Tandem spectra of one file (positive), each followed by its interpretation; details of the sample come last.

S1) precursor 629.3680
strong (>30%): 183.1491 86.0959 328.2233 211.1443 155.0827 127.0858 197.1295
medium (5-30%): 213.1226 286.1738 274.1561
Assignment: Best ion formula, uncertain: C32H49N6O7+. This scan alone may not settle the call. (p = 0.72). RT = 178 s.
Fragment ions: 86.0959: C5H12N+; 127.0858: C6H11N2O+; 183.1491: C10H19N2O+; 197.1295: C10H17N2O2+; 211.1443: C11H19N2O2+; 213.1226: C10H17N2O3+; 286.1738: C8H24N5O6+; 328.2233: C16H30N3O4+
Chance of each structure for C32H48N6O7 [M+H]+: CCC(C)C(NC(=O)C1CCCN1C(=O)C(Cc1ccccc1)NC(=O)C1CCCN1C(=O)CN)C(=O)NC(C(=O)O)C(C)C 9%; CCC(C)C(NC(=O)C(NC(=O)C1CCCN1C(=O)C(Cc1ccccc1)NC(=O)C1CCCN1C(=O)CN)C(C)C)C(=O)O 4%; other 87%

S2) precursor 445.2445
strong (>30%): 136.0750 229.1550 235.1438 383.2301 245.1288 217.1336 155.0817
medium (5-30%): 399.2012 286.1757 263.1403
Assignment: Formula candidates: C23H33N4O5+ (94% of fragment height). Precursor loses C2H6O to 399.2012. RT = 185 s

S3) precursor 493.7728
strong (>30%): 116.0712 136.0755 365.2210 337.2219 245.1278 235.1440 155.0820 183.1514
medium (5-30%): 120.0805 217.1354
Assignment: Fragments with one fitting formula: 120.0805 C8H10N+, 116.0712 C5H10NO2+. Possible markers: 120.0805 (phenylalanine immonium). RT = 188 s

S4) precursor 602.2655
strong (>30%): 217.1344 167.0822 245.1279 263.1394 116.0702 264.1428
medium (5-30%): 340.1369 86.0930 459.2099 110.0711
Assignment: C29H40N5O7S+; most likely C29H39N5O7S as [M+H]+. No structure assigned. This scan alone may not settle the call. (p = 0.88). RT = 190 s.
Fragment ions: 110.0711: C5H8N3+; 116.0702: C5H10NO2+; 167.0822: C8H11N2O2+; 217.1344: C13H17N2O+; 245.1279: C14H17N2O2+; 263.1394: C14H19N2O3+; 340.1369: C20H22NO2S+
Chance of each structure for C29H39N5O7S [M+H]+: CSCCC(NC(=O)C1CCC(=O)N1)C(=O)N1CCCC1C(=O)NC(Cc1ccccc1)C(=O)N1CCCC1C(=O)O (in silico) 18%; other 82%

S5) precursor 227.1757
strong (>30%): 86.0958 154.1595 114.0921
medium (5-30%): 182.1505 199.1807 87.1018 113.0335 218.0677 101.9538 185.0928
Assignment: C12H23N2O2+; most likely C12H22N2O2 as [M+H]+. No structure assigned. Likely class: Carboxylic acids and derivatives. This scan alone may not settle the call. (p = 0.91). RT = 191 s.
Fragment ions: 86.0958: C5H12N+; 114.0921: C6H12NO+; 154.1595: C10H20N+ (C2H3NO2 lost); 199.1807: C11H23N2O+ (CO lost)
Chance of each structure for C12H22N2O2 [M+H]+: Cyclo(L-leucyl-leucyl), CC(C)CC1NC(=O)C(CC(C)C)NC1=O 30%; Cyclo-(Leu-Ile), CCC(C)C1N=C(O)C(CC(C)C)N=C1O 9%; cyclo(L-isoleucyl-isoleucyl), CCC(C)C1NC(=O)C(C(C)CC)NC1=O 5%; other 56%

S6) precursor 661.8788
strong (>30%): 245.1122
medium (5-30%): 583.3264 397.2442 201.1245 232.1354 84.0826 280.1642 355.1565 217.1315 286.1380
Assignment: Unknown. RT = 191 s

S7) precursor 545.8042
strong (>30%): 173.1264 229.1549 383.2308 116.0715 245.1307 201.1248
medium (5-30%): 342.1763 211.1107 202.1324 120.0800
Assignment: Fragments with one fitting formula: 120.0800 C8H10N+, 116.0715 C5H10NO2+. Possible markers: 120.0800 (phenylalanine immonium). RT = 200 s

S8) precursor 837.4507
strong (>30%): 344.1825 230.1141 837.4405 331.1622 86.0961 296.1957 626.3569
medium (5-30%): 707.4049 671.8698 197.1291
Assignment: Fragments with one fitting formula: 86.0961 C5H12N+. Possible markers: 86.0961 (leucine or isoleucine immonium). RT = 200 s

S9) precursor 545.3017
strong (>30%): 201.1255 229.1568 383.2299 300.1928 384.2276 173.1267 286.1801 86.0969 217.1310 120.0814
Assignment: Fragments with one fitting formula: 120.0814 C8H10N+, 86.0969 C5H12N+. Possible markers: 120.0814 (phenylalanine immonium), 86.0969 (leucine or isoleucine immonium). RT = 201 s

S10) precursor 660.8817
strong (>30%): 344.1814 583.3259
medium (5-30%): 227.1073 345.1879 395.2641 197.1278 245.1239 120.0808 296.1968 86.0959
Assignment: Fragments with one fitting formula: 120.0808 C8H10N+, 86.0959 C5H12N+. Possible markers: 120.0808 (phenylalanine immonium), 86.0959 (leucine or isoleucine immonium). RT = 203 s

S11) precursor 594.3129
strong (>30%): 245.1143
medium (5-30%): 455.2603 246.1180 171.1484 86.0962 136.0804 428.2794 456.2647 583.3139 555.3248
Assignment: Fragments with one fitting formula: 86.0962 C5H12N+. RT = 205 s

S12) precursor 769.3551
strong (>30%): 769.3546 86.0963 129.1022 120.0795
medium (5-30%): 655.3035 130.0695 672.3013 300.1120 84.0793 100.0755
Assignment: Best ion formula, uncertain: C39H50N6NaO9+. Another ion of the same compound would help confirm this. (p = 0.74). RT = 207 s.
Fragment ions: 86.0963: C5H12N+; 100.0755: C5H10NO+; 129.1022: C6H13N2O+; 769.3546: C39H50N6NaO9+ precursor

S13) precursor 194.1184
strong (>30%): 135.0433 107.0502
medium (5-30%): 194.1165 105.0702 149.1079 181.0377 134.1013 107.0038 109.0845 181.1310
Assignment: Composition C11H16NO2+; not identified further. This scan alone may not settle the call. (p = 0.98). RT = 233 s.
Fragment ions: 105.0702: C8H9+ (C3H7NO2 lost); 135.0433: C8H7O2+ (C3H9N lost); 194.1165: C11H16NO2+ precursor
Chance of each structure for C11H16NO2 [M]+: (4-carboxyphenyl)methyl-trimethylazanium, C[N+](C)(C)Cc1ccc(C(=O)O)cc1 24%; other 76%

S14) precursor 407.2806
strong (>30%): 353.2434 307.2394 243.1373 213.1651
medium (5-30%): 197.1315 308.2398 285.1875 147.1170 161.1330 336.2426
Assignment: Composition C24H39O5+; not identified further. RT = 264 s

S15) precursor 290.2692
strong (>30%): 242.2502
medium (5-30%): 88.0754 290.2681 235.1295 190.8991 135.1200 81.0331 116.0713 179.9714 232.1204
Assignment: Composition C16H36NO3+; not identified further. This scan alone may not settle the call. RT = 265 s

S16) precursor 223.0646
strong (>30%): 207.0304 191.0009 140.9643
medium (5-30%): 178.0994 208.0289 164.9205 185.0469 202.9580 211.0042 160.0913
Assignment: Best ion formula, uncertain: C9H19S3+. This scan alone may not settle the call. Some main peaks are unassigned, so the spectrum may be mixed. RT = 268 s

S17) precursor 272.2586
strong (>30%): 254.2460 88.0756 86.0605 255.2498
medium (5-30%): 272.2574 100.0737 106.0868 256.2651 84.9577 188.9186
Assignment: C16H34NO2+; most likely C16H33NO2 as [M+H]+. No structure assigned. RT = 268 s

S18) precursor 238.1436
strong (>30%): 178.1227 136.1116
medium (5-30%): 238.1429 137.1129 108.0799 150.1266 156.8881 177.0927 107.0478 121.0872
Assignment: C13H20NO3+; most likely C13H19NO3 as [M+H]+. No structure assigned. This scan alone may not settle the call. (p = 0.82). RT = 270 s.
Fragment ions: 108.0799: C7H10N+; 136.1116: C9H14N+; 178.1227: C11H16NO+ (C2H4O2 lost); 238.1429: C13H20NO3+ precursor

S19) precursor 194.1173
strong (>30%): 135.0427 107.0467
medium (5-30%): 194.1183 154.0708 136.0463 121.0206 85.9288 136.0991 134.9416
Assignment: Composition C11H16NO2+; not identified further. This scan alone may not settle the call. RT = 273 s

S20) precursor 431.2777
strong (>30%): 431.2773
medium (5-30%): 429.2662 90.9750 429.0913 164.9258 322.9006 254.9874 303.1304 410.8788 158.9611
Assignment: Composition C24H40NaO5+; not identified further. This scan alone may not settle the call. RT = 285 s

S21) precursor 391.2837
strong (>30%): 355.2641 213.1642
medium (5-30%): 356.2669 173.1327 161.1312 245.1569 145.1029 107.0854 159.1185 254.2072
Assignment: Composition C24H39O4+; not identified further. This scan alone may not settle the call. (p = 0.98). RT = 286 s.
Fragment ions: 107.0854: C8H11+; 173.1327: C13H17+; 213.1642: C16H21+; 355.2641: C24H35O2+ (2 H2O lost)

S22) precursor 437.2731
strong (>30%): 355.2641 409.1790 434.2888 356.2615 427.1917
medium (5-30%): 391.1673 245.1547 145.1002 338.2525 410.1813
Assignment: Best ion formula, uncertain: C25H41O4S+. This scan alone may not settle the call. Some main peaks are unassigned, so the spectrum may be mixed. RT = 290 s

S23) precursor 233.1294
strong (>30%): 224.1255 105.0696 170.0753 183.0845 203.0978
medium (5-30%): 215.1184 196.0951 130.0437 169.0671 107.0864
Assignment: Precursor loses H2O to 215.1184. Fragments with one fitting formula: 107.0864 C8H11+, 105.0696 C8H9+. RT = 291 s

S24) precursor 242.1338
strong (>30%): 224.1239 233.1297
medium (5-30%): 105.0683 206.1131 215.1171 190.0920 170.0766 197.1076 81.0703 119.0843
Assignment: Precursor loses H2O to 224.1239, 2 H2O to 206.1131. Fragments with one fitting formula: 81.0703 C6H9+. RT = 291 s

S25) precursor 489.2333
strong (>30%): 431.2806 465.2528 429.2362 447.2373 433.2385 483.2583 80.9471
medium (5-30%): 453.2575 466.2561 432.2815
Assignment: Precursor loses HCl to 453.2575. RT = 296 s

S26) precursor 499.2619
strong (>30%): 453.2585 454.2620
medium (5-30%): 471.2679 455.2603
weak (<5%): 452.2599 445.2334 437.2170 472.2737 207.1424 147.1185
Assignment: Formula candidates: C28H39N2O4S+ (78% of fragment height). The first would be C28H38N2O4S as [M+H]+. If C28H39N2O4S+: fragment formulas: 471.2679 C27H39N2O3S+, 453.2585 C27H37N2O2S+. Precursor loses CO to 471.2679. RT = 296 s

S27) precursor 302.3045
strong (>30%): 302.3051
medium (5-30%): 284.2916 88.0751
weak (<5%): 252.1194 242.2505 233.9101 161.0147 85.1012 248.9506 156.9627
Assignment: C18H40NO2+; most likely C18H39NO2 as [M+H]+. No structure assigned. RT = 302 s

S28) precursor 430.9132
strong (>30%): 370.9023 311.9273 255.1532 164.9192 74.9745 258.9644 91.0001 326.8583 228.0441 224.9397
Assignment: Likely inorganic or metal-containing ion. (p = 0.65). RT = 302 s

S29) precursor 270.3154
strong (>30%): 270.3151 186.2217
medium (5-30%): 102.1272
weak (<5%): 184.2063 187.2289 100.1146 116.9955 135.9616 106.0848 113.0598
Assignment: Composition C18H40N+; not identified further. Likely class: Organonitrogen compounds. This scan alone may not settle the call. (p = 0.93). RT = 322 s.
Fragment ions: 102.1272: C6H16N+; 184.2063: C12H26N+ (C6H14 lost); 186.2217: C12H28N+ (C6H12 lost); 270.3151: C18H40N+ precursor

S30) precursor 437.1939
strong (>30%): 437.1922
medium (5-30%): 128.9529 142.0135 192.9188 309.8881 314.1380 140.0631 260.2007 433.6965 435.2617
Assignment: Best ion formula, uncertain: C24H30NaO6+. This scan alone may not settle the call. RT = 325 s

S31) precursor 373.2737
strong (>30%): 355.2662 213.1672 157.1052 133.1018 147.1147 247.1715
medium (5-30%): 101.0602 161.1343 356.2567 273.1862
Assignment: Composition C24H37O3+; not identified further. Some main peaks are unassigned, so the spectrum may be mixed. RT = 335 s

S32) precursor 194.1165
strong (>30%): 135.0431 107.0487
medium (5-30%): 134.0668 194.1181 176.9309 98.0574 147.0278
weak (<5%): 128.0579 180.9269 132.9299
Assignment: Composition C11H16NO2+; not identified further. This scan alone may not settle the call. (p = 0.95). RT = 339 s.
Fragment ions: 107.0487: C7H7O+ (C4H9NO lost); 135.0431: C8H7O2+ (C3H9N lost); 194.1181: C11H16NO2+ precursor

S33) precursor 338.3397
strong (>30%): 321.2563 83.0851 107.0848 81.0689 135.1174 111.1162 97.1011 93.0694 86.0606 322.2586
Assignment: Best ion formula, uncertain: C22H44NO+. This scan alone may not settle the call. RT = 355 s

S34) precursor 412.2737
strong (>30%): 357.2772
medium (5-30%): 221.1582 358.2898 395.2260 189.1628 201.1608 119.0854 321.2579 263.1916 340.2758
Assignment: Fragments with one fitting formula: 119.0854 C9H11+. RT = 356 s

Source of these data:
Mass spectrometer: maXis
Preparation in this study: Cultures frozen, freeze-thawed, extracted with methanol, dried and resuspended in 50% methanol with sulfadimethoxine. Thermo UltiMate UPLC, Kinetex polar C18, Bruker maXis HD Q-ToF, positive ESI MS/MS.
Sample: run type: medium control; time: 72 h anaerobic incubation; extract: methanol; strain: Bacteroides sp. 2_1_22; method: polar C18 reverse phase, positive ESI, maXis Q-ToF; medium: reinforced clostridial medium with bile salts
Data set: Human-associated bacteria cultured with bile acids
